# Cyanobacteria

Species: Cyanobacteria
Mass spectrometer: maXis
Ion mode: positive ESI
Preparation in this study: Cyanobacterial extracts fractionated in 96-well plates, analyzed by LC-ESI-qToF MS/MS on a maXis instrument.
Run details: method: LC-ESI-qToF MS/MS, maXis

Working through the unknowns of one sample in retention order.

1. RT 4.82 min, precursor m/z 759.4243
151.036 | 144 "C6H8NaO3+"
165.051 | 43 "C7H10NaO3+"
175.114 | 60
217.084 | 59
263.086 | 263
287.161 | 43
303.118 | 50
391.209 | 1000
392.212 | 273
393.217 | 120
Call: Ion formula probably C40H64NaO12+. Confidence 0.89.

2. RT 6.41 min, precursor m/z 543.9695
112.020 | 353 "C5H6NS+ (piece *C(C)c1nccs1)"
143.063 | 1000
144.062 | 104
152.002 | 119
170.953 | 72
187.979 | 498
189.974 | 281 "C6H5ClNO2S+"
191.975 | 91
403.906 | 79
543.972 | 334 "precursor"
Call: [M+H]+ of C17H23Cl6N3O2S, probably neodysidenin, CC(c1nccs1)N(C)C(=O)C(CC(C)C(Cl)(Cl)Cl)NC(=O)CC(C)C(Cl)(Cl)Cl. Confidence 0.72.
Chance of each structure for C17H23Cl6N3O2S [M+H]+: neodysidenin, CC(c1nccs1)N(C)C(=O)C(CC(C)C(Cl)(Cl)Cl)NC(=O)CC(C)C(Cl)(Cl)Cl, p=72%; none of these, p=28%

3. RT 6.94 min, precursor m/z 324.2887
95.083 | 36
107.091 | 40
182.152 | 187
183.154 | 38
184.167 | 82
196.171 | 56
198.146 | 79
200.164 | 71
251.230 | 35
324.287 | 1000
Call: Ion formula probably C20H38NO2+.

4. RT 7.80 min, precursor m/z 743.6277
142.162 | 62
229.094 | 57
262.175 | 136 "C14H25NNaO2+"
316.864 | 60
374.299 | 1000 "C22H41NNaO2+"
375.304 | 200
376.315 | 129 "C22H43NNaO2+"
392.309 | 172 "C22H43NNaO3+"
393.306 | 67
554.077 | 56
Call: Ion formula probably C44H84N2NaO5+. This ion alone may not settle the call. Confidence 0.58.

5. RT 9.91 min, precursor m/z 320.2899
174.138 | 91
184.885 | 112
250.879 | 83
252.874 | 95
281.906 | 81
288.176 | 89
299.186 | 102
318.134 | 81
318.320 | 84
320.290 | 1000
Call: Ion formula probably C19H39NNaO+. This ion alone may not settle the call.
